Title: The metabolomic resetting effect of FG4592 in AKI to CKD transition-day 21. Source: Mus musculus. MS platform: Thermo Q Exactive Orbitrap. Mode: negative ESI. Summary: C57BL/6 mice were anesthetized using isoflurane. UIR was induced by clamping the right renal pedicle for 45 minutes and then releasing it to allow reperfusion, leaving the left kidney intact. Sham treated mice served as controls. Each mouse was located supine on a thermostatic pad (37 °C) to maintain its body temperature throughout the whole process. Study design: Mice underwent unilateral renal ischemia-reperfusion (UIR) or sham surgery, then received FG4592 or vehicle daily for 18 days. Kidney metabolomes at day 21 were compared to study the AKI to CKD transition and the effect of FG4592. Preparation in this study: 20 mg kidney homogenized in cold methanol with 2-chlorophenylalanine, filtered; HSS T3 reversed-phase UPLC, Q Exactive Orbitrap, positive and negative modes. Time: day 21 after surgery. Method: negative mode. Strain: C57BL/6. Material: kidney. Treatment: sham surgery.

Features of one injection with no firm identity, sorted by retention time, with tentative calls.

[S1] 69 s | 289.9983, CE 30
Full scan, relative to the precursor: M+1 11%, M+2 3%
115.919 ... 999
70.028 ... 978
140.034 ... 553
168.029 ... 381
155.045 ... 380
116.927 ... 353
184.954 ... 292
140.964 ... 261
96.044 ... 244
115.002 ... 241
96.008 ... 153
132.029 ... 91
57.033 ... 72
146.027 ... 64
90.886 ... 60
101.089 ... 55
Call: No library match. No confident formula. Low-mass fragments fit 140.034 C6H6NO3-, 115.002 C4H3O4-, 70.028 C3H4NO-, 57.033 C3H5O-.

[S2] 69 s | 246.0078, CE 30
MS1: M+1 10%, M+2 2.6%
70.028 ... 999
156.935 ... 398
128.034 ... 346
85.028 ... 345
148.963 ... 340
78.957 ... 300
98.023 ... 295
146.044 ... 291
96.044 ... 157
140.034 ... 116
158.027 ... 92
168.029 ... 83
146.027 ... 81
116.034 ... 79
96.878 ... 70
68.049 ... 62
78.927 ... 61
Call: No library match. No confident formula. Low-mass fragments fit 140.034 C6H6NO3-, 116.034 C4H6NO3-, 70.028 C3H4NO-.

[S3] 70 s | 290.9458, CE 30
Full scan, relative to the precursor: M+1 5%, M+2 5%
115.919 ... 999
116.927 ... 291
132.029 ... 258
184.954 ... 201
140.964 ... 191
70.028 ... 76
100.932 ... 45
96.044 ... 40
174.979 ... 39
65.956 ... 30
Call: Likely inorganic or metal-containing ion. Estimated probability 0.80.

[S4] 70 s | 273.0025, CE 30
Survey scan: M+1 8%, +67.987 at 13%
96.968 ... 999 H2O4P- (C6H8O6 lost)
116.927 ... 165
78.957 ... 62 O3P- (C6H10O7 lost)
115.919 ... 62
99.924 ... 44
Call: Likely formula C6H11O10P ([M-H]-, ion C6H10O10P-). Likely class: Organooxygen compounds. Estimated probability 0.71.
Chance of each structure for C6H11O10P [M-H]-: 2,3,4-trihydroxy-6-oxo-5-phosphonooxyhexanoic acid, O=CC(OP(=O)(O)O)C(O)C(O)C(O)C(=O)O 8%; glucuronic acid 1-phosphate, O=C(O)C1OC(OP(=O)(O)O)C(O)C(O)C1O 8%; 3,4,5-trihydroxy-6-oxo-2-phosphonooxyhexanoic acid, O=CC(O)C(O)C(O)C(OP(=O)(O)O)C(=O)O 6%; 4,5,6-trihydroxy-3-phosphonooxyoxane-2-carboxylic acid, O=C(O)C1OC(O)C(O)C(O)C1OP(=O)(O)O 6%; 6-phospho-2-dehydro-gluconate, O=C(O)C(=O)C(O)C(O)C(O)COP(=O)(O)O 6%; none of these 66%

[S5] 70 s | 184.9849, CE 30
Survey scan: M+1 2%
96.968 ... 999 H2O4P- (C3H4O3 lost)
78.958 ... 659 O3P- (C3H6O4 lost)
184.985 ... 168 C3H6O7P- precursor
115.919 ... 153
99.924 ... 80
141.091 ... 46
166.974 ... 33
Call: [M-H]- of C3H7O7P; best candidate, uncertain: 3-phosphoglyceric acid, O=C(O)C(O)COP(=O)(O)O. Estimated probability 0.58.
Chance of each structure for C3H7O7P [M-H]-: 3-phosphoglyceric acid, O=C(O)C(O)COP(=O)(O)O 58%; 2-phosphoglyceric acid, O=C(O)C(CO)OP(=O)(O)O 22%; phosphono 2,3-dihydroxypropanoate, O=C(OP(=O)(O)O)C(O)CO 3%; none of these 17%

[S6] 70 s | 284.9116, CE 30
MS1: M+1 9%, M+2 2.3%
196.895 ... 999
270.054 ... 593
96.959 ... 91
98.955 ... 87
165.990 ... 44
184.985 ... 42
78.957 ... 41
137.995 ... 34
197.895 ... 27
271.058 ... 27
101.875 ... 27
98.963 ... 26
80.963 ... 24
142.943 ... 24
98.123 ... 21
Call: Likely inorganic or metal-containing ion. A better scan would help confirm this. Estimated probability 0.78.

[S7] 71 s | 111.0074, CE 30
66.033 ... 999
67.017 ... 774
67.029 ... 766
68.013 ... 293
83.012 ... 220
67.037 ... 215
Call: Ion formula C5H3O3-; adduct and structure open. A better scan would help confirm this. The spectrum may be mixed.

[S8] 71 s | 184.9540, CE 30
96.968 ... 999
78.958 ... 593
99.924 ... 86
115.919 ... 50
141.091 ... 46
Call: Likely inorganic or metal-containing ion. Estimated probability 0.65. The spectrum may be mixed.

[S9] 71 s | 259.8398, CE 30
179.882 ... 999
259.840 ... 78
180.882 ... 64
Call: Likely inorganic or metal-containing ion. Estimated probability 0.80.

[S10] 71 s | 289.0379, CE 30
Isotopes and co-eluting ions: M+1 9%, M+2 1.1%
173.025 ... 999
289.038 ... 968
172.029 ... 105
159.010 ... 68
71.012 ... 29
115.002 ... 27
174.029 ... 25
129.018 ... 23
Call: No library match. Ranked ion formulas (unconfirmed): C12H9N4O3S- (score 0.16, explains 100%).

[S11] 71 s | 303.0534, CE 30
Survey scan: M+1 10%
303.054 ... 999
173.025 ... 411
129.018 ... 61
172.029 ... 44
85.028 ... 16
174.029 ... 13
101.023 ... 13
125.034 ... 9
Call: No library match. Ranked ion formulas (unconfirmed): C13H11N4O3S- (score 0.17, explains 95%).

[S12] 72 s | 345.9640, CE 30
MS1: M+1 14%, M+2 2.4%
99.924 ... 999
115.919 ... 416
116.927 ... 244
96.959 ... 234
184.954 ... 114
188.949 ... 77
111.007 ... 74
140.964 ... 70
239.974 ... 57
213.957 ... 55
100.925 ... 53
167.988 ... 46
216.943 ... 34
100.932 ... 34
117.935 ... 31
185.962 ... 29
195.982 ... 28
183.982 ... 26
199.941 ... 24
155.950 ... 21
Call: Likely inorganic or metal-containing ion. Estimated probability 0.80.

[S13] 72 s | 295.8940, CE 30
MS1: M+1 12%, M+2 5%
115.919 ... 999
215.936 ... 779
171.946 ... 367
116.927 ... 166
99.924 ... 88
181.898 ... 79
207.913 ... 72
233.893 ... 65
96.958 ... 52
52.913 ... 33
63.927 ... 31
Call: Likely inorganic or metal-containing ion. Estimated probability 0.80.

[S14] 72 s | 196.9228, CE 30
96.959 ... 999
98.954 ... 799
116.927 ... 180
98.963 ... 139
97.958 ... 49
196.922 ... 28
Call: Likely inorganic or metal-containing ion. Estimated probability 0.80. The spectrum may be mixed.

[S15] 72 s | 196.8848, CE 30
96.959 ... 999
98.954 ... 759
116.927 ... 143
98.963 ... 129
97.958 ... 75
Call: Likely inorganic or metal-containing ion. Estimated probability 0.80. The spectrum may be mixed.

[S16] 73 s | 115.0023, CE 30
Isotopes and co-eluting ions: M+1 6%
71.012 ... 999 C3H3O2- (CO2 lost)
96.959 ... 160
115.002 ... 116 C4H3O4- precursor
99.924 ... 63
72.044 ... 49
98.023 ... 45
71.049 ... 36
59.012 ... 33
74.023 ... 31
Call: Likely formula C4H4O4 ([M-H]-, ion C4H3O4-). A better scan would help confirm this. Estimated probability 0.90.
Chance of each structure for C4H4O4 [M-H]-: Fumaric acid, O=C(O)C=CC(=O)O 29%; 3-hydroxy-4-oxobut-2-enoic acid, O=CC(O)=CC(=O)O 6%; 2-oxooxetane-3-carboxylic acid, O=C(O)C1COC1=O 3%; none of these 62%

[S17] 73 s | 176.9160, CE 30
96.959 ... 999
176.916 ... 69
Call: Likely inorganic or metal-containing ion. A better scan would help confirm this. Estimated probability 0.78.

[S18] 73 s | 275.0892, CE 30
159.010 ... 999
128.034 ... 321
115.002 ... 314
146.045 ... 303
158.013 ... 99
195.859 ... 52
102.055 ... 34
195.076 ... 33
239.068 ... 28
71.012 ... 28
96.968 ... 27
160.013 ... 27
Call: Ion formula C10H15N2O7-; adduct and structure open. The spectrum may be mixed.

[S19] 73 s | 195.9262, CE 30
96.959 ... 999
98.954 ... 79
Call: Likely inorganic or metal-containing ion. Estimated probability 0.65.
